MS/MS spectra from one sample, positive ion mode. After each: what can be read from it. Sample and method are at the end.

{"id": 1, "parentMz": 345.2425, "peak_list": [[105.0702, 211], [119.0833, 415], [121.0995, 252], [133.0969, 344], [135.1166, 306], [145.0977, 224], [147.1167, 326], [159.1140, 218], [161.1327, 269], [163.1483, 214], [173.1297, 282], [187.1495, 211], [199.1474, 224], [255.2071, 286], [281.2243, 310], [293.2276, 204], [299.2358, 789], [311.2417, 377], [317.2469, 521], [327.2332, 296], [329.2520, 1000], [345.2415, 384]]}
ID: The ion is C22H33O3+. Much of the strong signal is not assigned to this ion. Observed at 4.4 min.

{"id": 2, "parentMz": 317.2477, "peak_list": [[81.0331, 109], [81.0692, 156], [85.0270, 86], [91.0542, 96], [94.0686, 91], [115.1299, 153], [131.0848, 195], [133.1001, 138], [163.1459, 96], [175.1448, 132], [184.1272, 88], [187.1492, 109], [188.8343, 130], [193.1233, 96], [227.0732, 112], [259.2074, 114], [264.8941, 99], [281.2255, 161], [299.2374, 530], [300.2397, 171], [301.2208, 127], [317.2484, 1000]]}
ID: The ion is C21H33O2+. Observed at 4.4 min.

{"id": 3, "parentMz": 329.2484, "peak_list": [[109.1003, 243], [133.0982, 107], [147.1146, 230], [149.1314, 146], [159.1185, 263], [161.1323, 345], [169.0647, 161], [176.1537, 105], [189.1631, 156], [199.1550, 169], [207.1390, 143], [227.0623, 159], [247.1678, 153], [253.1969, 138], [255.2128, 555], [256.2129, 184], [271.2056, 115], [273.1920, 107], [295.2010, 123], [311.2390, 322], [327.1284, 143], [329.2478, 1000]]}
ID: The ion is C22H33O2+. This scan alone may not settle the call. Observed at 4.4 min.

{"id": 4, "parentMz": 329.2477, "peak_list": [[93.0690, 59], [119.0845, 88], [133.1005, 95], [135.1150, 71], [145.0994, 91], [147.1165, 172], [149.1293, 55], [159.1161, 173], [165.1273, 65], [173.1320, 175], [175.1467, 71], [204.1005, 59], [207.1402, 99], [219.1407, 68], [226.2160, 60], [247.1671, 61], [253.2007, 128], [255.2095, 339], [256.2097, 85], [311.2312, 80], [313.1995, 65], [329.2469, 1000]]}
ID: The ion is C22H33O2+. Observed at 4.4 min.

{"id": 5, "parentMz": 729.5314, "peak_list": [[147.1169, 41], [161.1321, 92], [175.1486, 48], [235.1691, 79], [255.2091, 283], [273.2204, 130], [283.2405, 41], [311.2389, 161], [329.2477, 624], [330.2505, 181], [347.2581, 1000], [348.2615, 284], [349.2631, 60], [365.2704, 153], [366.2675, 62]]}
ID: Best ion formula, uncertain: C44H73O8+. Observed at 4.5 min.
Peaks: 147.1169: C11H15+; 161.1321: C12H17+; 175.1486: C13H19+; 235.1691: C15H23O2+; 255.2091: C19H27+; 273.2204: C19H29O+; 283.2405: C21H31+; 329.2477: C22H33O2+; 347.2581: C22H35O3+

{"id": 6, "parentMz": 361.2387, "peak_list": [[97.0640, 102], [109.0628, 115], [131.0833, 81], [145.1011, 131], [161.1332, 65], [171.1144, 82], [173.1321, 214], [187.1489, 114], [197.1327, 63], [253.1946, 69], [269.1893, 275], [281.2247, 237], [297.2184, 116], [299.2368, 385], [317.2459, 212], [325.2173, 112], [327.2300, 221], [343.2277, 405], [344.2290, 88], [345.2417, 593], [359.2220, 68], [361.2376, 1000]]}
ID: Likely formula C22H32O4 ([M+H]+, ion C22H33O4+). Observed at 4.5 min.

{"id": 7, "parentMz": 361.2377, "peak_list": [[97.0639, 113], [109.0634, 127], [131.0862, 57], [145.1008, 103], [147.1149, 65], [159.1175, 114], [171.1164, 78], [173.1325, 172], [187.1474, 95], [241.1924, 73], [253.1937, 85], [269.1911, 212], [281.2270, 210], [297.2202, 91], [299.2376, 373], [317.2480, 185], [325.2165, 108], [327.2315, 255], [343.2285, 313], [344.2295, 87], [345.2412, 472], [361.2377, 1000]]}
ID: Likely formula C22H32O4 ([M+H]+, ion C22H33O4+). Observed at 4.5 min.

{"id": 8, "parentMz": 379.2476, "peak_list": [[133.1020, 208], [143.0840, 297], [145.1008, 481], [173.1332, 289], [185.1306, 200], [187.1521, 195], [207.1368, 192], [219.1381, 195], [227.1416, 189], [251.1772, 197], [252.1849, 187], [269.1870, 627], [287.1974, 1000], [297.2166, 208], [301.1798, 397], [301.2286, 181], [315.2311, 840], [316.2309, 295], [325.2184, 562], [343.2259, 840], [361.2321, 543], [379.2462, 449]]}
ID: Best ion formula, uncertain: C22H35O5+. Observed at 4.5 min.

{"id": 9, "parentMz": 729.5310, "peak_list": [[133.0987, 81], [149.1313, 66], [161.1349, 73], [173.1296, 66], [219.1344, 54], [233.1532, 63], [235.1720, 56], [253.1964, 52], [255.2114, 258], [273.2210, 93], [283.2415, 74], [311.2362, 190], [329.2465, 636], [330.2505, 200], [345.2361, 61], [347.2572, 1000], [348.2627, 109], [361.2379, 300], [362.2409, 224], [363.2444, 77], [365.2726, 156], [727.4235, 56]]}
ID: Best ion formula, uncertain: C44H73O8+. Observed at 4.5 min.
Peaks: 149.1313: C11H17+; 233.1532: C15H21O2+; 273.2210: C19H29O+; 283.2415: C21H31+; 311.2362: C22H31O+; 329.2465: C22H33O2+; 347.2572: C22H35O3+; 361.2379: C22H33O4+

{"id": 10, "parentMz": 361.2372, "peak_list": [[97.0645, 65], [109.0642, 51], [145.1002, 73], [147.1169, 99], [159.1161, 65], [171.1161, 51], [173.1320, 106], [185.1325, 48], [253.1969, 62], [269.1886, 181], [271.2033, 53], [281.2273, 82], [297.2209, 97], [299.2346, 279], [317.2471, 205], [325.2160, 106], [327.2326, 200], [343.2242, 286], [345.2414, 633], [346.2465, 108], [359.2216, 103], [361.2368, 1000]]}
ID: Likely formula C22H32O4 ([M+H]+, ion C22H33O4+). Observed at 4.5 min.

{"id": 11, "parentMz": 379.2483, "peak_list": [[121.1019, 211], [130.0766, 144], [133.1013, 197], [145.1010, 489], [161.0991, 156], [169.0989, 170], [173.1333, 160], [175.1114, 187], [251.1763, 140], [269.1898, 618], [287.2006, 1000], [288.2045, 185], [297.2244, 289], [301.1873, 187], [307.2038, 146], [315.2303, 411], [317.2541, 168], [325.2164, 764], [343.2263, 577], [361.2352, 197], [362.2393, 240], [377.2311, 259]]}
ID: Best ion formula, uncertain: C22H35O5+. Observed at 4.5 min.
Peaks: 121.1019: C9H13+; 130.0766: C10H10+•; 133.1013: C10H13+; 145.1010: C11H13+; 175.1114: C12H15O+; 269.1898: C19H25O+; 287.2006: C19H27O2+; 307.2038: C22H27O+; 315.2303: C21H31O2+; 325.2164: C22H29O2+; 343.2263: C22H31O3+; 361.2352: C22H33O4+

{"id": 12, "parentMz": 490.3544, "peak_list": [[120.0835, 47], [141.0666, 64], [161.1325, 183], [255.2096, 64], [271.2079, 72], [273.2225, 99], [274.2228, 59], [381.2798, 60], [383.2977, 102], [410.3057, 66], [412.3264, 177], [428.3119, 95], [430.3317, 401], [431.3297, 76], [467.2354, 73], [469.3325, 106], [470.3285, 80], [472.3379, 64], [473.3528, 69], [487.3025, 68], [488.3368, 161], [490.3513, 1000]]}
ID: The ion is C29H48NO5+. This scan alone may not settle the call. Observed at 4.5 min.

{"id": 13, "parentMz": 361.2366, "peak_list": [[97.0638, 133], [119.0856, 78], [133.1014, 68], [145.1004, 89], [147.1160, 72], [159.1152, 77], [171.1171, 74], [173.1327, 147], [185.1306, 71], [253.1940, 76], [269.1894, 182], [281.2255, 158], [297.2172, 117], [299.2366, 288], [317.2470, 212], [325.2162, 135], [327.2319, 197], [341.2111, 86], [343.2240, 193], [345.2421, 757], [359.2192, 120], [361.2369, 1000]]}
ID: The ion is C22H33O4+. Observed at 4.5 min.

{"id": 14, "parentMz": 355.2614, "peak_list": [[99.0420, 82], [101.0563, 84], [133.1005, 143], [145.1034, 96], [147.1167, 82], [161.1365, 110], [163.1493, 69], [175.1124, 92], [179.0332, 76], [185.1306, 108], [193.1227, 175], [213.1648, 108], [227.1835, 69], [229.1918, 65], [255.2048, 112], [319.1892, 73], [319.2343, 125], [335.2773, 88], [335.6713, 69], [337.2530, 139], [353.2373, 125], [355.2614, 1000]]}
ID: Best ion formula, uncertain: C24H35O2+. This scan alone may not settle the call. Observed at 4.5 min.

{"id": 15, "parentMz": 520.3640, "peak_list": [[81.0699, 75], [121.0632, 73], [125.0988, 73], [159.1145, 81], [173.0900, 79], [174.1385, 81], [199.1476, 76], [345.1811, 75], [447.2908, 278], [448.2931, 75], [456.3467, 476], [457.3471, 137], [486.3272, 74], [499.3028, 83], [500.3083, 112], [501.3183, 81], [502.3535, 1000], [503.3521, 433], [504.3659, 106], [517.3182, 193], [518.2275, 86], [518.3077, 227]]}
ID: Best ion formula, uncertain: C30H50NO6+. Observed at 4.5 min.

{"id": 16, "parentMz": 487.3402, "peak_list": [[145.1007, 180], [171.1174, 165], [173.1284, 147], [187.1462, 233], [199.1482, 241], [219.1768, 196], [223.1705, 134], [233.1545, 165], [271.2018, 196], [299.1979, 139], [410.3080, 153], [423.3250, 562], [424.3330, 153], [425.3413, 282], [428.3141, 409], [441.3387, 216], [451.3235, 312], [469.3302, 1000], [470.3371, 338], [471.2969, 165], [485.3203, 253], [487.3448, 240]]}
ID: The ion is C30H47O5+. Observed at 4.5 min.

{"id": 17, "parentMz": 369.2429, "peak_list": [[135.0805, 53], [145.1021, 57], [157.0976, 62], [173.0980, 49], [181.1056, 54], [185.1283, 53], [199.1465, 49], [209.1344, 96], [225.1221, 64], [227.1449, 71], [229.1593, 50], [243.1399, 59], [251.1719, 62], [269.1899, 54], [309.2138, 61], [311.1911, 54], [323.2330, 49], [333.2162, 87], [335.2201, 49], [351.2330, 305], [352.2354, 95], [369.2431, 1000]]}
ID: Neutral losses: H2O to 351.2330. Fragments with one fitting formula: 135.0805 C9H11O+. Observed at 4.6 min.

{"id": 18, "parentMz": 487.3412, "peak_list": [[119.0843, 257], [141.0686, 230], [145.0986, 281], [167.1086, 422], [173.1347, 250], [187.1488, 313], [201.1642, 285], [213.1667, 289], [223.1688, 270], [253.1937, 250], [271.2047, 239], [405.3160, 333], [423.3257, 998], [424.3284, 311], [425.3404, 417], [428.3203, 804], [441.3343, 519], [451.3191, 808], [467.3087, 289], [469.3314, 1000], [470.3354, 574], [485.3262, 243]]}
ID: The ion is C30H47O5+. Observed at 4.6 min.

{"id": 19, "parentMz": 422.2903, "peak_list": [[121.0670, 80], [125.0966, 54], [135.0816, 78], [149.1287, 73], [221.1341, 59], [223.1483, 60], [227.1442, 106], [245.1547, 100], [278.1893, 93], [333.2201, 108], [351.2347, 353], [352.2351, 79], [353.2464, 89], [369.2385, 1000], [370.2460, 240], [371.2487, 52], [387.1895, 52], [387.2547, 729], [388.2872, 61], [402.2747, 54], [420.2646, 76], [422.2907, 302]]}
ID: Best ion formula, uncertain: C24H40NO5+. This scan alone may not settle the call. Observed at 4.6 min.

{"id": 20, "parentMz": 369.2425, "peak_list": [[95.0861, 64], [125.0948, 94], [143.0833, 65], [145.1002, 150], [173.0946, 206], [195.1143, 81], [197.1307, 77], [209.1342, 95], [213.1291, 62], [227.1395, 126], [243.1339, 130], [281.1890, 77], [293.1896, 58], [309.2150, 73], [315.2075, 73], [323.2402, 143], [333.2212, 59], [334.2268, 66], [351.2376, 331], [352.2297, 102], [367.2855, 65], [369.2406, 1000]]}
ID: The ion is C24H33O3+. Observed at 4.6 min.

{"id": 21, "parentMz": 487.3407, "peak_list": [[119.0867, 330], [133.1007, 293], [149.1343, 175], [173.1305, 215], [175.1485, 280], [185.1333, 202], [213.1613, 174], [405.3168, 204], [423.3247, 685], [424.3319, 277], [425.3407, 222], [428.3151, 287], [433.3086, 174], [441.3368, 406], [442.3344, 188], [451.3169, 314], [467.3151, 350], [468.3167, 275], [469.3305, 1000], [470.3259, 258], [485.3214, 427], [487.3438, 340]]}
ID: The ion is C30H47O5+. Observed at 4.6 min.

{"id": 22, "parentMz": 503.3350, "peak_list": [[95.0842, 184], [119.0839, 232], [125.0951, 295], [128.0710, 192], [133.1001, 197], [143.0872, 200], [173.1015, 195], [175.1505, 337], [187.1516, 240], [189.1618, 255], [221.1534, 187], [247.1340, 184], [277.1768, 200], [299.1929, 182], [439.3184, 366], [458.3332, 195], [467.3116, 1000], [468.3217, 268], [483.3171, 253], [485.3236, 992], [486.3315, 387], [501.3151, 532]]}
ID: Neutral losses: H2O to 485.3236, CH2O2 + H2O to 439.3184. Fragments with one fitting formula: 128.0710 C6H10NO2+. Observed at 4.6 min.

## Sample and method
Sample origin: Homo sapiens
Instrument: maXis impact HD
Preparation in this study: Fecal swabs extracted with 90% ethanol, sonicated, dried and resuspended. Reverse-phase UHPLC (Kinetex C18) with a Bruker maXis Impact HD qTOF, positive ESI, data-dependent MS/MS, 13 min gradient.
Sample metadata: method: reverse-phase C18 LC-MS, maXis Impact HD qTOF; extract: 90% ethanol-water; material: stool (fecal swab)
Data set: American Gut Phase 1 - Metabolomics
Tags: human, stool, fecal, metabolome
